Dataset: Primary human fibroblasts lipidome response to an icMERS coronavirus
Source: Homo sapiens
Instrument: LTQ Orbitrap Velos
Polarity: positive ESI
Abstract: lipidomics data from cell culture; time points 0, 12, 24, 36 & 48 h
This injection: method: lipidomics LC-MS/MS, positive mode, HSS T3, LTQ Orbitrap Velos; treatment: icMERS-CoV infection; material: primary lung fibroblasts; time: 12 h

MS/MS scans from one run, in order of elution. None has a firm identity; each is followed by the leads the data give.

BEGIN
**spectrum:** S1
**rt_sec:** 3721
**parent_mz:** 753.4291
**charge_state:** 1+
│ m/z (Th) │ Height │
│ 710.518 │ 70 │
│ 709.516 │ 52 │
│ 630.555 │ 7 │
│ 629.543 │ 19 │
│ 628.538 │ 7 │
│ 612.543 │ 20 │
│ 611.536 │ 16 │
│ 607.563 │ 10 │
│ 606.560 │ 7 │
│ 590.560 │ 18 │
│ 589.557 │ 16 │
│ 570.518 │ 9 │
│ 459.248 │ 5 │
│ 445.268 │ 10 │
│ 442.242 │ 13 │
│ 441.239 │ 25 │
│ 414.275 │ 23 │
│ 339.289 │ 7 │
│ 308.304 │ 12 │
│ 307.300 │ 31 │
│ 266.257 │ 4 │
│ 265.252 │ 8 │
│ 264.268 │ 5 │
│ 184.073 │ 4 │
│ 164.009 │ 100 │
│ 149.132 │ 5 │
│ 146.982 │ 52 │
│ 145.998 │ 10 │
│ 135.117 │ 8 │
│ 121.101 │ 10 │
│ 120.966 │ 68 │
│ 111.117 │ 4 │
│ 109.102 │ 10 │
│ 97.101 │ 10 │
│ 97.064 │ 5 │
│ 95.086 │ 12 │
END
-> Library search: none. Formula: undetermined. Low-mass fragments fit 135.117 C10H15+, 121.101 C9H13+, 109.102 C8H13+, 97.101 C7H13+, 95.086 C7H11+.

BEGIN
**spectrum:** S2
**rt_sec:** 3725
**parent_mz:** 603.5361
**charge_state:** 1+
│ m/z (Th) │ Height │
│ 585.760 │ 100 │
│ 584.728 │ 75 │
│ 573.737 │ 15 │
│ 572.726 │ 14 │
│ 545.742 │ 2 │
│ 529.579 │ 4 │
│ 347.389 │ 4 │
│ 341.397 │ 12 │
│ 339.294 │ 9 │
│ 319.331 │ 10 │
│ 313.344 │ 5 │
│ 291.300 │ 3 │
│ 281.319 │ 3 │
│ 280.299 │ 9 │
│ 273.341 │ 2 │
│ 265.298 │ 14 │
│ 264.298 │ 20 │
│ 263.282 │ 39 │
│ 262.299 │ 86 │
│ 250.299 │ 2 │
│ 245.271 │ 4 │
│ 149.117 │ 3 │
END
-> Tentative composition C39H71O4+. Much of the strong signal is not assigned to this ion.

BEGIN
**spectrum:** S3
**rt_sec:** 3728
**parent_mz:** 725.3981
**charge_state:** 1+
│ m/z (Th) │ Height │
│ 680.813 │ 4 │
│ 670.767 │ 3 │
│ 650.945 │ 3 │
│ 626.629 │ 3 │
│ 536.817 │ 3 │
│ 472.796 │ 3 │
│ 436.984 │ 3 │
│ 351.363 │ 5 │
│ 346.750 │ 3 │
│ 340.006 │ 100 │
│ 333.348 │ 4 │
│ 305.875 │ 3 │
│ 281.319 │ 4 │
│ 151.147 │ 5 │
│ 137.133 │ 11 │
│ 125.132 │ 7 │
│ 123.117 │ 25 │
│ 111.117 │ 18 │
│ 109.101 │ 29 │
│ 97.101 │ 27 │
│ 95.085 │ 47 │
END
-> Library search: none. Formula: undetermined. Low-mass fragments fit 137.133 C10H17+, 125.132 C9H17+, 123.117 C9H15+, 111.117 C8H15+, 109.101 C8H13+, 97.101 C7H13+, 95.085 C7H11+.

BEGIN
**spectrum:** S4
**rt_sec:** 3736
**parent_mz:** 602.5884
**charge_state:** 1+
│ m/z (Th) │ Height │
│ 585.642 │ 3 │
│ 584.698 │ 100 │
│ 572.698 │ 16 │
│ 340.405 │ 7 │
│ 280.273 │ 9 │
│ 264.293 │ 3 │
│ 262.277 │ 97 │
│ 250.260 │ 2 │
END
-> Ion formula C40H76NO2+; adduct and structure open. This scan alone may not settle the call. Much of the strong signal is not assigned to this ion.

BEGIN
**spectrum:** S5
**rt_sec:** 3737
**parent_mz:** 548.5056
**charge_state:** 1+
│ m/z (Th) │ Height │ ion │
│ 530.532 │ 61 │  │
│ 487.898 │ 26 │  │
│ 467.701 │ 23 │  │
│ 448.343 │ 21 │  │
│ 429.987 │ 20 │  │
│ 310.310 │ 31 │ C20H40NO+ │
│ 264.269 │ 39 │ C18H34N+ │
│ 199.019 │ 21 │  │
│ 149.060 │ 61 │ C9H9O2+ │
│ 123.116 │ 32 │ C9H15+ │
│ 109.101 │ 34 │ C8H13+ │
│ 107.049 │ 100 │ C7H7O+ │
END
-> Tentative composition C35H66NO3+. This scan alone may not settle the call.
Structure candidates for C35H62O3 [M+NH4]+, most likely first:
  Irganox 1076, CCCCCCCCCCCCCCCCCCOC(=O)CCc1cc(C(C)(C)C)c(O)c(C(C)(C)C)c1, p=0.10
  hexacosyl 3-(4-hydroxyphenyl)propanoate, CCCCCCCCCCCCCCCCCCCCCCCCCCOC(=O)CCc1ccc(O)cc1, p=0.03
  not listed, p=0.87

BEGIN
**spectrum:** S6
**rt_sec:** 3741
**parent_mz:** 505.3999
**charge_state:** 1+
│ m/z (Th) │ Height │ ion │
│ 447.285 │ 52 │  │
│ 446.272 │ 37 │  │
│ 445.265 │ 39 │  │
│ 429.055 │ 24 │  │
│ 329.393 │ 25 │  │
│ 303.953 │ 30 │  │
│ 238.860 │ 23 │  │
│ 211.821 │ 28 │  │
│ 165.163 │ 24 │  │
│ 163.015 │ 58 │  │
│ 151.148 │ 35 │ C11H19+ │
│ 137.133 │ 54 │ C10H17+ │
│ 137.059 │ 22 │  │
│ 123.117 │ 100 │ C9H15+ │
│ 111.117 │ 43 │ C8H15+ │
│ 109.101 │ 85 │ C8H13+ │
│ 107.086 │ 26 │ C8H11+ │
│ 106.888 │ 25 │  │
│ 97.101 │ 67 │ C7H13+ │
│ 95.085 │ 82 │ C7H11+ │
END
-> Tentative composition C30H53N2O4+. This scan alone may not settle the call.

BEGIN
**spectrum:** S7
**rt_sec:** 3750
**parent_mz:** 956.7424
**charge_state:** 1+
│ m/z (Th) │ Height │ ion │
│ 632.635 │ 8 │ C42H82NO2+ │
│ 616.641 │ 8 │ C42H82NO+ │
│ 614.624 │ 4 │ C42H80NO+ │
│ 602.625 │ 3 │  │
│ 368.389 │ 3 │  │
│ 282.280 │ 12 │ C18H36NO+ │
│ 264.269 │ 100 │ C18H34N+ │
│ 252.269 │ 13 │ C17H34N+ │
END
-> A weak lead: Hex2Cer 42:1;O2, C54H103NO13, [M+H-H2O]+.

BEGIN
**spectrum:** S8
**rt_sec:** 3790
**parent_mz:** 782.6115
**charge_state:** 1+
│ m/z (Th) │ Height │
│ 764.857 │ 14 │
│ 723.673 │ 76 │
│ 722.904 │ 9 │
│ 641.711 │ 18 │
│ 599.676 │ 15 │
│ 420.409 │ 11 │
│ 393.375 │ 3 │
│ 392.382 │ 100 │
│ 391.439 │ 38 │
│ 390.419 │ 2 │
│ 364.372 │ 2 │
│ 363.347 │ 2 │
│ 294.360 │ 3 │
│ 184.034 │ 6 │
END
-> Tentative composition C45H85NO7P+. This scan alone may not settle the call. Much of the strong signal is not assigned to this ion.

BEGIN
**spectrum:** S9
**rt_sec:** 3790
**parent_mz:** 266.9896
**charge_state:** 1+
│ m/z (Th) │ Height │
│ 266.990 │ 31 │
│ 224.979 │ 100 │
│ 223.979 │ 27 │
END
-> Reads as inorganic or metal-containing ion.

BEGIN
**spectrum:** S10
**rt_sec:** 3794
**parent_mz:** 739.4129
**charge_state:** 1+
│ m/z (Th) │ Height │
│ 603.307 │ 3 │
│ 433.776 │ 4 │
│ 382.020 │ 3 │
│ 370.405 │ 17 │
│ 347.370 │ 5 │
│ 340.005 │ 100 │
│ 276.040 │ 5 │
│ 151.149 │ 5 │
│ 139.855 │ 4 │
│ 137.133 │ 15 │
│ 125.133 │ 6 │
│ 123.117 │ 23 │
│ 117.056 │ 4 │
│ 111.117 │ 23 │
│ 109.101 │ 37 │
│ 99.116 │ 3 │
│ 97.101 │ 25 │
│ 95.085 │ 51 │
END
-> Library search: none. Formula: undetermined. Low-mass fragments fit 137.133 C10H17+, 125.133 C9H17+, 123.117 C9H15+, 111.117 C8H15+, 109.101 C8H13+, 97.101 C7H13+, 95.085 C7H11+.

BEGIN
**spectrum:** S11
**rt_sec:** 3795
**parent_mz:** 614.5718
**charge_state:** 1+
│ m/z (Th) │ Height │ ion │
│ 483.534 │ 9 │  │
│ 469.523 │ 13 │  │
│ 468.525 │ 6 │  │
│ 372.272 │ 6 │  │
│ 292.301 │ 13 │ C20H38N+ │
│ 291.685 │ 5 │  │
│ 272.031 │ 5 │  │
│ 265.096 │ 5 │  │
│ 264.269 │ 100 │ C18H34N+ │
│ 198.809 │ 6 │  │
│ 186.774 │ 6 │  │
│ 133.085 │ 12 │  │
│ 115.085 │ 6 │  │
│ 115.062 │ 6 │  │
│ 109.101 │ 8 │ C8H13+ │
END
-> Tentative composition C37H76NO5+. Likely class: Glycerolipids. This scan alone may not settle the call.

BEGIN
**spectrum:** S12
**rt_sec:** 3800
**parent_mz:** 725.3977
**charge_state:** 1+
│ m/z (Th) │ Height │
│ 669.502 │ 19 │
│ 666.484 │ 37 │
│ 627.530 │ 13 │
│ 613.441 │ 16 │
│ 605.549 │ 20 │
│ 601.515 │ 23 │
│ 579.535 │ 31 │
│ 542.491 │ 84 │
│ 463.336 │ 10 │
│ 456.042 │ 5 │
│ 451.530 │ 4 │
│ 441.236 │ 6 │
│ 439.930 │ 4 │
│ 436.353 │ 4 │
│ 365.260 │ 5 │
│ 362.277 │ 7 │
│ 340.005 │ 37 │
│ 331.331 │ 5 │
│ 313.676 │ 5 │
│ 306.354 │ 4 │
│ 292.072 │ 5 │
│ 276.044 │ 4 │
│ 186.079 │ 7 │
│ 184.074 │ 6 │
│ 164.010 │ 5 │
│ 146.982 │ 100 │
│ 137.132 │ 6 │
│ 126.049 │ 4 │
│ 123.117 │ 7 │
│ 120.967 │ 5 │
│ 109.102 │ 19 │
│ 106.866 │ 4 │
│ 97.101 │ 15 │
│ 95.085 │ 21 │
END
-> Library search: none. Formula: undetermined. Low-mass fragments fit 137.132 C10H17+, 123.117 C9H15+, 109.102 C8H13+, 97.101 C7H13+, 95.085 C7H11+.

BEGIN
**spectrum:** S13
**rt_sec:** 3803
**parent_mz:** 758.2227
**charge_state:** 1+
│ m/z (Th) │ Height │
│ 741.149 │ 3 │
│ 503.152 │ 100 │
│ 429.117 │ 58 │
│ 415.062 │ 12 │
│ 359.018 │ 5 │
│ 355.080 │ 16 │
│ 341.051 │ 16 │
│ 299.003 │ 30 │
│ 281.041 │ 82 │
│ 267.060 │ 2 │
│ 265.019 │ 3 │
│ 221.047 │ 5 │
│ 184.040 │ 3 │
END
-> Reads as siloxane background ion. This scan alone may not settle the call.

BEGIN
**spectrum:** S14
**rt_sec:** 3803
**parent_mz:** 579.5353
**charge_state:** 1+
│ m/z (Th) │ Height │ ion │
│ 579.536 │ 100 │ C37H71O4+ (precursor) │
│ 268.273 │ 1 │  │
│ 267.269 │ 8 │ C18H35O+ │
│ 249.259 │ 2 │ C18H33+ │
│ 240.241 │ 2 │  │
│ 239.238 │ 13 │ C16H31O+ │
│ 221.227 │ 2 │ C16H29+ │
│ 193.195 │ 1 │  │
│ 179.180 │ 1 │  │
│ 165.164 │ 2 │ C12H21+ │
│ 151.149 │ 3 │ C11H19+ │
│ 137.133 │ 8 │ C10H17+ │
│ 125.133 │ 3 │ C9H17+ │
│ 124.121 │ 1 │  │
│ 123.117 │ 16 │ C9H15+ │
│ 111.117 │ 7 │ C8H15+ │
│ 110.105 │ 1 │  │
│ 109.101 │ 26 │ C8H13+ │
│ 99.117 │ 1 │  │
│ 99.080 │ 1 │  │
│ 97.101 │ 14 │ C7H13+ │
│ 96.089 │ 2 │  │
│ 95.086 │ 33 │ C7H11+ │
END
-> Tentative composition C37H71O4+.

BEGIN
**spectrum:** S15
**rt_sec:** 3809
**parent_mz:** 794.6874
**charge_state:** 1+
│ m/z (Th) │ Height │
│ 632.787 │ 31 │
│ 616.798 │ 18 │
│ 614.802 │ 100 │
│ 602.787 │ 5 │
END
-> Ion formula C48H92NO7+; adduct and structure open. This scan alone may not settle the call. Much of the strong signal is not assigned to this ion.

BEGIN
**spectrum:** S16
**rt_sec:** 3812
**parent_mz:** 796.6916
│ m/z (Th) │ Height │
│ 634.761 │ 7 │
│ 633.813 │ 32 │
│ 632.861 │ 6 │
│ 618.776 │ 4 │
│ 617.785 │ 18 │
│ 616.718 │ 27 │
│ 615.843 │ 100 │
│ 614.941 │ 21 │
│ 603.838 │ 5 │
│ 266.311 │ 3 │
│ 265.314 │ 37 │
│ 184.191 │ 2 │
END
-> Tentative composition C48H92NO7+. What was isolated is the M+2 isotope of that ion.
